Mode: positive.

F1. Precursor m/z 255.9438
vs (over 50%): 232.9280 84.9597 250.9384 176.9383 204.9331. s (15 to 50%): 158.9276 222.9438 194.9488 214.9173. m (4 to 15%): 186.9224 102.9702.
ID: Likely inorganic or metal-containing ion. (p = 0.80). It comes off at 13 s.

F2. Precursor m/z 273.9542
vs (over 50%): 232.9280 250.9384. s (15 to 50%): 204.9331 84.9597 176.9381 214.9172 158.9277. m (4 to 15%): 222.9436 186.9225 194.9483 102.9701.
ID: Likely inorganic or metal-containing ion. (p = 0.80). It comes off at 13 s.

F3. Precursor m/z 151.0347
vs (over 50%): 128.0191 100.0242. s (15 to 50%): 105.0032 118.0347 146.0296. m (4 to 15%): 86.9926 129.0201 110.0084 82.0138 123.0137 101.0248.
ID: Reads as magnesium adduct ion (MgC5H7N2O2+). (p = 0.79). It comes off at 13 s.

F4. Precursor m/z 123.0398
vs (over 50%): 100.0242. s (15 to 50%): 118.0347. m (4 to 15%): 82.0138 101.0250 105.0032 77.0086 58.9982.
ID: Reads as magnesium adduct ion (MgC4H7N2O+). (p = 0.89). It comes off at 14 s.

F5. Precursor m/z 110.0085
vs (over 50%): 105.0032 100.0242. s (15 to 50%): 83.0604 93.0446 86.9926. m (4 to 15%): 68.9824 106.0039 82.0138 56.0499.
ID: Reads as magnesium adduct ion (MgC3H4NO2+). (p = 0.80). It comes off at 14 s.

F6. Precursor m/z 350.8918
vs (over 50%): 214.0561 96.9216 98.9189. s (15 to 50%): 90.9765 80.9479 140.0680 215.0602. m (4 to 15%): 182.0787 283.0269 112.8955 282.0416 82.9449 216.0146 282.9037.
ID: Likely inorganic or metal-containing ion. (p = 0.80). It comes off at 14 s.

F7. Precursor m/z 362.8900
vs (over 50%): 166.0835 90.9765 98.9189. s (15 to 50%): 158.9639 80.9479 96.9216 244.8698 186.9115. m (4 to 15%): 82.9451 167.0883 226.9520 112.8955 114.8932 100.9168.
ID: Likely inorganic or metal-containing ion. (p = 0.80). It comes off at 14 s.

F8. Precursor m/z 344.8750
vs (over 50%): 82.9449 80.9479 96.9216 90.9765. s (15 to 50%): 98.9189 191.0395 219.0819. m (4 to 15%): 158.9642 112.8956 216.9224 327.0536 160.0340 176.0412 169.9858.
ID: Likely inorganic or metal-containing ion. (p = 0.80). It comes off at 14 s.

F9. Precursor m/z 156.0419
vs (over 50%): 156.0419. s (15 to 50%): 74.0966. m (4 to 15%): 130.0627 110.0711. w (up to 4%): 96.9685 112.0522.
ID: Likely inorganic or metal-containing ion. This scan alone may not settle the call. (p = 0.78). It comes off at 15 s.

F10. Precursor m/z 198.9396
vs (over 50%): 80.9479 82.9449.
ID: Likely inorganic or metal-containing ion. (p = 0.80). It comes off at 15 s.

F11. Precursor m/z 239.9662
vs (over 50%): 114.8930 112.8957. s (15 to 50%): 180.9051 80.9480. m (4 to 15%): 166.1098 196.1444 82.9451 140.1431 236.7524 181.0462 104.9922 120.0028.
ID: Likely inorganic or metal-containing ion. (p = 0.80). It comes off at 15 s.

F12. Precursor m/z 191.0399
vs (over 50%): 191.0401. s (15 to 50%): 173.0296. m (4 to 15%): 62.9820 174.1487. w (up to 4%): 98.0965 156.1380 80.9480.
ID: Mass differences fit H2O to 173.0296. It comes off at 16 s.

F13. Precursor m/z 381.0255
vs (over 50%): 381.0253 [C14H10ClF4N2O4+ (precursor)] 199.9904. s (15 to 50%): 255.0324 [C11H9ClFN2O2+ (C3HF3O2 lost)] 323.0199 [C12H8ClF4N2O2+ (C2H2O2 lost)]. m (4 to 15%): 62.9821 337.0355 [C13H10ClF4N2O2+ (CO2 lost)] 80.9479 269.0482 [C12H9F2NO4+•] 132.0030 353.0300 [C13H10ClF4N2O3+ (CO lost)] 171.9954. w (up to 4%): 226.0068 309.0404 [C12H10ClF4N2O+ (C2O3 lost)] 335.0195 [C13H8ClF4N2O2+ (CH2O2 lost)].
ID: Tentative composition C14H10ClF4N2O4+. (p = 0.64). It comes off at 17 s.
Chance of each structure for C14H9ClF4N2O4 [M+H]+: flufenpyr, Cc1c(C(F)(F)F)cnn(-c2cc(OCC(=O)O)c(Cl)cc2F)c1=O, p=0.23; not listed, p=0.77

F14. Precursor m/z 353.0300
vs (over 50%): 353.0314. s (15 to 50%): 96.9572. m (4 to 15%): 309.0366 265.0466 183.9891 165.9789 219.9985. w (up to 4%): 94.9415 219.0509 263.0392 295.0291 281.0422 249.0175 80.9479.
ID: Reads as calcium adduct ion (CaC13H12N3O5Na+). (p = 0.70). It comes off at 18 s.

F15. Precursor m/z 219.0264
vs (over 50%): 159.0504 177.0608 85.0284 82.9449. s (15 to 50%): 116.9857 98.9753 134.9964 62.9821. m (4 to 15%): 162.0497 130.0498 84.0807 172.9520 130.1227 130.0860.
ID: Small ions: 130.0498 C5H8NO3+, 85.0284 C4H5O2+. It comes off at 18 s.

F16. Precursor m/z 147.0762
vs (over 50%): 84.0444 [C4H6NO+ (CH5NO2 lost)] 84.0808 130.0498 [C5H8NO3+ (NH3 lost)]. s (15 to 50%): 119.0490 104.0705 [C4H10NO2+ (HNCO lost)] 130.0862 56.9652. m (4 to 15%): 120.0112 74.0061 100.0756 91.0541 102.0548 [C4H8NO2+ (CH3NO lost)] 101.0709 [C4H9N2O+ (CH2O2 lost)] 100.9911.
ID: Likely Glutamine, NC(=O)CCC(N)C(=O)O (C5H10N2O3, [M+H]+). (p = 0.80). It comes off at 19 s.
Chance of each structure for C5H10N2O3 [M+H]+: Glutamine, NC(=O)CCC(N)C(=O)O, p=0.80; not listed, p=0.20

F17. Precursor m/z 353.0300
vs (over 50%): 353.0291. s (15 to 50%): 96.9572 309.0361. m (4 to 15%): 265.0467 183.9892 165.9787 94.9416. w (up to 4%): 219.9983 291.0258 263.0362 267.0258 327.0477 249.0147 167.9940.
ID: Reads as calcium adduct ion (CaC13H12N3O5Na+). (p = 0.70). It comes off at 20 s.

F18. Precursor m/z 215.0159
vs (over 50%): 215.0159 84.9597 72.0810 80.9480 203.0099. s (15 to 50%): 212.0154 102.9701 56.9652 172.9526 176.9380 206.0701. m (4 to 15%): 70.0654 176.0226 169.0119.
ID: Unassigned. It comes off at 21 s.

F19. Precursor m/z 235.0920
vs (over 50%): 102.0549 [C4H8NO2+ (*CCNCC(=O)O)]. s (15 to 50%): 160.0603 [C6H10NO4+ (*CCN(CC(=O)O)CC(=O)O)] 132.0654 [C5H10NO3+ (C3H5NO3 lost)] 56.0499 [C3H6N+ (C5H9NO6 lost)] 235.0924 [C8H15N2O6+ (precursor)] 189.0868 [C7H13N2O4+ (CH2O2 lost)]. m (4 to 15%): 217.0817 [C8H13N2O5+ (H2O lost)].
ID: Likely Ethylenediaminetriacetic acid, O=C(O)CNCCN(CC(=O)O)CC(=O)O (C8H14N2O6, [M+H]+). Likely class: Carboxylic acids and derivatives. (p = 0.71). It comes off at 22 s.
Chance of each structure for C8H14N2O6 [M+H]+: Ethylenediaminetriacetic acid, O=C(O)CNCCN(CC(=O)O)CC(=O)O, p=0.71; not listed, p=0.29

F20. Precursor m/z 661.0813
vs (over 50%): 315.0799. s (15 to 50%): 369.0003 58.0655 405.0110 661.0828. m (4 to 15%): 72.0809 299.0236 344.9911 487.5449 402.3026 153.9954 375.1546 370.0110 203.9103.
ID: Small ions: 72.0809 C4H10N+, 58.0655 C3H8N+. It comes off at 22 s.

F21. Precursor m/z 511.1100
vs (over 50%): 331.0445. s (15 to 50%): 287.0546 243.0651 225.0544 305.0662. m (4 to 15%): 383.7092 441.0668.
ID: Formula candidates: C18H24N4NaO10S+ (90% of fragment height). It comes off at 23 s.

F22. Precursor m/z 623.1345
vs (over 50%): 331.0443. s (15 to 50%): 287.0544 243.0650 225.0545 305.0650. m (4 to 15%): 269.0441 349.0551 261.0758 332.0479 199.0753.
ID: Formula candidates: C26H27N2O16+ (94% of fragment height); C29H28NaO14+ (94% of fragment height). It comes off at 23 s.

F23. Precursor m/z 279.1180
vs (over 50%): 146.0810 [C6H12NO3+ (*CCN(CCO)CC(=O)O)]. s (15 to 50%): 160.0603 [C6H10NO4+ (*CCN(CC(=O)O)CC(=O)O)] 118.0861 [C5H12NO2+ (C5H7NO5 lost)] 132.0654 [C5H10NO3+ (*CN(CCO)CC(=O)O)]. m (4 to 15%): 279.1182 [C10H19N2O7+ (precursor)] 100.0756 [C5H10NO+ (C5H9NO6 lost)] 74.0602 [C3H8NO+] 56.0499 [C3H6N+].
ID: Likely Hydroxyethylethylenediaminetriacetic acid, O=C(O)CN(CCO)CCN(CC(=O)O)CC(=O)O (C10H18N2O7, [M+H]+). (p = 0.80). It comes off at 24 s.
Chance of each structure for C10H18N2O7 [M+H]+: Hydroxyethylethylenediaminetriacetic acid, O=C(O)CN(CCO)CCN(CC(=O)O)CC(=O)O, p=0.80; not listed, p=0.20

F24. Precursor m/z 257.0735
vs (over 50%): 257.0745 [C8H14N2NaO6+ (precursor)] 239.0637 [C8H12N2NaO5+ (H2O lost)]. s (15 to 50%): 104.1069 [C5H14NO+ (C3NNaO5 lost)] 175.0317 [C3H8N2NaO5+ (C5H6O lost)]. m (4 to 15%): 125.0711 [C6H9N2O+ (C2H5NaO5 lost)] 240.0861 214.9634 85.0282 [C4H5O2+ (C4H9N2NaO4 lost)] 84.9597 84.0193.
ID: Tentative composition C8H14N2NaO6+. (p = 0.53). It comes off at 25 s.
Chance of each structure for C8H14N2O6 [M+Na]+: Ethylenediaminetriacetic acid, O=C(O)CNCCN(CC(=O)O)CC(=O)O, p=0.43; not listed, p=0.57

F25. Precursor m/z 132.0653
vs (over 50%): 86.0964 90.0549 [C3H8NO2+ (C2H2O lost)]. s (15 to 50%): 74.0602 [C3H8NO+ (C2H2O2 lost)] 56.0499 [C3H6N+ (C2H4O3 lost)] 86.0601 [C4H8NO+ (CH2O2 lost)]. m (4 to 15%): 132.0655 [C5H10NO3+ (precursor)] 102.0548 [C4H8NO2+ (CH2O lost)] 60.0448 [C2H6NO+ (C3H4O2 lost)].
ID: Ion formula C5H10NO3+; adduct and structure open. May be an in-source fragment. (p = 1.00). It comes off at 25 s.

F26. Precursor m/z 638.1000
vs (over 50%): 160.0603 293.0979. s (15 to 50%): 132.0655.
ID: Small ions: 160.0603 C6H10NO4+, 132.0655 C5H10NO3+. It comes off at 25 s.

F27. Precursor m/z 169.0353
vs (over 50%): 169.0355 [C5H5N4O3+ (precursor)]. s (15 to 50%): 141.0405 [C4H5N4O2+ (CO lost)]. m (4 to 15%): 126.0296 [C4H4N3O2+ (HNCO lost)] 152.0089 124.0868 109.0759 96.0681. w (up to 4%): 98.0348 [C3H4N3O+ (C2HNO2 lost)] 126.1024 70.0403 97.0759 150.0914.
ID: Likely Uric acid, O=c1[nH]c(=O)c2[nH]c(O)nc2[nH]1 (C5H4N4O3, [M+H]+). (p = 0.87). It comes off at 26 s.
Chance of each structure for C5H4N4O3 [M+H]+: Uric acid, O=c1[nH]c(=O)c2[nH]c(O)nc2[nH]1, p=0.87; 2,4-dihydro-1H-pyrazolo[4,3-d]pyrimidine-3,5,7-trione, O=c1[nH]c(=O)c2[nH][nH]c(=O)c2[nH]1, p=0.04; not listed, p=0.09

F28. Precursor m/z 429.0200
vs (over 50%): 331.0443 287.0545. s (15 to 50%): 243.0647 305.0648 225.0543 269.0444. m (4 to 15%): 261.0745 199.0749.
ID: Mass differences fit H3PO4 to 331.0443. Formula candidates: C10H15N4O11P2+ (89% of fragment height); C16H14O12P+ (83% of fragment height). If right, neutral C10H14N4O11P2, [M+H]+. If C10H15N4O11P2+: fragments: 331.0443 C10H12N4O7P+, 305.0648 C9H14N4O6P+, 287.0545 C9H12N4O5P+, 269.0444 C7H15N2O5P2+, 261.0745 C8H14N4O4P+, 243.0647 C8H12N4O3P+. It comes off at 26 s.

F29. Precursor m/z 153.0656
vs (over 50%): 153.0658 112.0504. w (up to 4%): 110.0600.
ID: Tentative composition C7H9N2O2+. It comes off at 29 s.

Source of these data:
Organism: Homo sapiens
MS platform: Q Exactive
Study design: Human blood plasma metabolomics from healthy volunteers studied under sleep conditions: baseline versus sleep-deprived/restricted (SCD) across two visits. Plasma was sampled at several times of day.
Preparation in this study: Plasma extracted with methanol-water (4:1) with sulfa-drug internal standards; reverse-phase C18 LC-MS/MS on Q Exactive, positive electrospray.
Sample metadata: time: Visit1; material: blood plasma; extract: methanol-water (4:1); method: C18 positive mode Q Exactive; sampling clock time: 23:15; clinical group: sleep deprivation
Data set: ONR Primary - Human-Plasma
Keywords: GNPS, metabolomics, sleep, humans
